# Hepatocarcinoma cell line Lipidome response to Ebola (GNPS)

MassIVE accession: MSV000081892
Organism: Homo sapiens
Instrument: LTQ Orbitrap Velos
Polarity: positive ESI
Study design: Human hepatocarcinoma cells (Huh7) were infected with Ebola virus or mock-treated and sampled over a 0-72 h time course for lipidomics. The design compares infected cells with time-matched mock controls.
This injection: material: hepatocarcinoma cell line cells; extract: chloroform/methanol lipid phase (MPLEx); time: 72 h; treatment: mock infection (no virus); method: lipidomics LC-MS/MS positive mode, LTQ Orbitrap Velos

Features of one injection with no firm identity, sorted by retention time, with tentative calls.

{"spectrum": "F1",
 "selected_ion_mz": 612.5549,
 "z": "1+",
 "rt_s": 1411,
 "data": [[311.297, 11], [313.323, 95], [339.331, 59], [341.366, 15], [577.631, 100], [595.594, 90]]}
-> The ion is C37H74NO5+. This scan alone may not settle the call. Some main peaks are unassigned, so the spectrum may be mixed.

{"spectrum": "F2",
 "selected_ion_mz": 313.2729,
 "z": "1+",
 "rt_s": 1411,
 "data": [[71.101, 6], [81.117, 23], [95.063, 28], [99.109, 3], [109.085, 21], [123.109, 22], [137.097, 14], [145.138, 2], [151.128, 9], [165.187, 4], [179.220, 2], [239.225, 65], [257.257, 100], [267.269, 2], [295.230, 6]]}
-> Best ion formula, uncertain: C19H37O3+. Some main peaks are unassigned, so the spectrum may be mixed.

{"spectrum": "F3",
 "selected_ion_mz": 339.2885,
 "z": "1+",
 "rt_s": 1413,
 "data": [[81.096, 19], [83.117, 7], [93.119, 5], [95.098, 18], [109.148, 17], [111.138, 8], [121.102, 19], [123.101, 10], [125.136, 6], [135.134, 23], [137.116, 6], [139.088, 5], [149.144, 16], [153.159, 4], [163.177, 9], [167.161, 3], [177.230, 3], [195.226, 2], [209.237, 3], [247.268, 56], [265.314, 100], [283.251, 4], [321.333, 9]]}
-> Best ion formula, uncertain: C21H39O3+. This scan alone may not settle the call. Some main peaks are unassigned, so the spectrum may be mixed.

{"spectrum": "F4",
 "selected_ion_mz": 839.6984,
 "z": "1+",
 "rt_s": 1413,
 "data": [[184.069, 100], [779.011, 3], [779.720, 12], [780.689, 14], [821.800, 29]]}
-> Best ion formula, uncertain: C49H96N2O6P+. This scan alone may not settle the call.

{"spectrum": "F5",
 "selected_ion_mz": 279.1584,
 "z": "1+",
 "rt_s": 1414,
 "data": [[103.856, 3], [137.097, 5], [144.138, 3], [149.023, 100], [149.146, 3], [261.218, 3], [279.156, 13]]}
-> Tentatively Dibutyl phthalate, CCCCOC(=O)c1ccccc1C(=O)OCCCC or a related isomer (C16H22O4, [M+H]+). Class: Benzene and substituted derivatives. (p = 0.51).
Candidates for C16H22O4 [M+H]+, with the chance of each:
  Dibutyl phthalate, CCCCOC(=O)c1ccccc1C(=O)OCCCC 0.51
  Diisobutyl phthalate, CC(C)COC(=O)c1ccccc1C(=O)OCC(C)C 0.07
  MEHP, CCCCC(CC)COC(=O)c1ccccc1C(=O)O 0.05
  not listed 0.37
Peak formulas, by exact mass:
  137.097 = C9H13O+ loss of C7H10O3
  149.023 = C8H5O3+ loss of C8H18O
  279.156 = C16H23O4+ precursor

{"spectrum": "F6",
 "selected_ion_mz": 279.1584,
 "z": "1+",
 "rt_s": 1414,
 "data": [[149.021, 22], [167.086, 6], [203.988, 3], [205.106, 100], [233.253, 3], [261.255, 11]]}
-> The ion is C16H23O4+. This scan alone may not settle the call. Some main peaks are unassigned, so the spectrum may be mixed.

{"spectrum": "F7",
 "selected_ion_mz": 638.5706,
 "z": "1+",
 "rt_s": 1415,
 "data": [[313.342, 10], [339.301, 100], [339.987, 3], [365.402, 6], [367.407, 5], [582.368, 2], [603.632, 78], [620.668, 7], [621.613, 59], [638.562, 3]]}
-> Likely inorganic or metal-containing ion. (p = 0.80)

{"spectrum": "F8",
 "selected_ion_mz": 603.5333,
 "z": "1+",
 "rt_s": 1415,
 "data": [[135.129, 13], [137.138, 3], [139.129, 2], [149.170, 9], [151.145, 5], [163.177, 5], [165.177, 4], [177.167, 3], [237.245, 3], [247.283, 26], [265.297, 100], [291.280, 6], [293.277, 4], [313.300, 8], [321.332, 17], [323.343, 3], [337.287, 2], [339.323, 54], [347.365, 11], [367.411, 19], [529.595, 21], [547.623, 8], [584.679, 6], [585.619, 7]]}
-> Best ion formula, uncertain: C39H71O4+.

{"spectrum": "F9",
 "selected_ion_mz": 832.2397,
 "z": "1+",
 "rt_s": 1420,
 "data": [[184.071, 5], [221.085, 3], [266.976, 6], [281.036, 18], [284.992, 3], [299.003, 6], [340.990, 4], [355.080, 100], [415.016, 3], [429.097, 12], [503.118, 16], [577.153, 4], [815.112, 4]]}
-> Likely siloxane background ion. This scan alone may not settle the call. (p = 0.93)

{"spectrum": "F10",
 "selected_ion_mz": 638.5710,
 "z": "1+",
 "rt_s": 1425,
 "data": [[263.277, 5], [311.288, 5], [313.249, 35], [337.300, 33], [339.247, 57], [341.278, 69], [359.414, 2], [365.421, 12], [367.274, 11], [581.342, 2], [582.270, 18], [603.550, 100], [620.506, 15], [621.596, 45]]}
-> Best ion formula, uncertain: C39H76NO5+. This scan alone may not settle the call. Some main peaks are unassigned, so the spectrum may be mixed.

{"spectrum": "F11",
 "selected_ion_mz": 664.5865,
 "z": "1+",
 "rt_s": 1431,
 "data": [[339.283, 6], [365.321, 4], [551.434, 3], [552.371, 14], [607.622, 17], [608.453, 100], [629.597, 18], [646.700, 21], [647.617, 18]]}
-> Best ion formula, uncertain: C41H78NO5+. This scan alone may not settle the call. Some main peaks are unassigned, so the spectrum may be mixed.

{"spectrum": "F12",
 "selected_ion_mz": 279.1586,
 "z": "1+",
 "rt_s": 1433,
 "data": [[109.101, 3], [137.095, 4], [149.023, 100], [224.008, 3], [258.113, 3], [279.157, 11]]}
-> C16H23O4+; most likely C16H22O4 as [M+H]+. No structure assigned. Class: Benzene and substituted derivatives. (p = 0.84).
Candidates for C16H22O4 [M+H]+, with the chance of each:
  Dibutyl phthalate, CCCCOC(=O)c1ccccc1C(=O)OCCCC 0.30
  Octyl hydrogen phthalate, CCCCCCCCOC(=O)c1ccccc1C(=O)O 0.06
  Diisobutyl phthalate, CC(C)COC(=O)c1ccccc1C(=O)OCC(C)C 0.05
  not listed 0.59
Peak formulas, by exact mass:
  149.023 = C8H5O3+ loss of C8H18O
  279.157 = C16H23O4+ precursor

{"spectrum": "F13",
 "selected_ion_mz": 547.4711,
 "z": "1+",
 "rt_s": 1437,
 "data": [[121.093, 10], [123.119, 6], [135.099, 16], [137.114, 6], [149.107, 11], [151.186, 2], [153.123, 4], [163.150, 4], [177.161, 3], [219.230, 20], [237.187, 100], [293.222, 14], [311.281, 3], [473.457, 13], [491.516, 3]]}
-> Best ion formula, uncertain: C35H63O4+. This scan alone may not settle the call. Some main peaks are unassigned, so the spectrum may be mixed.

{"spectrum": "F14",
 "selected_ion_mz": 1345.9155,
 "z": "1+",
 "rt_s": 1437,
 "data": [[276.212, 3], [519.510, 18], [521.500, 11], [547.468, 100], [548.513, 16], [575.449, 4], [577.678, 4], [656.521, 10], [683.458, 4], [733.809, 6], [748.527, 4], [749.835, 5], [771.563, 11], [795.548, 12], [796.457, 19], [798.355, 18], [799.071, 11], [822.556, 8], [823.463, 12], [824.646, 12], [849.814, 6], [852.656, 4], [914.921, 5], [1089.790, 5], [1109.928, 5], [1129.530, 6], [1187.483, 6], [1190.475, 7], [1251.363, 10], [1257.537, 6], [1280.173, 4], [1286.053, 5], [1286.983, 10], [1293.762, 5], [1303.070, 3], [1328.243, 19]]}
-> Best ion formula, uncertain: C73H135O17P2+. Some main peaks are unassigned, so the spectrum may be mixed.

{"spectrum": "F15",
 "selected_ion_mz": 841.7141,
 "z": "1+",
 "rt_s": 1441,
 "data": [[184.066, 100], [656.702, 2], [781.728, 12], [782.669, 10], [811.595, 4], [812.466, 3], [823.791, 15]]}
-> Best ion formula, uncertain: C49H98N2O6P+. This scan alone may not settle the call.
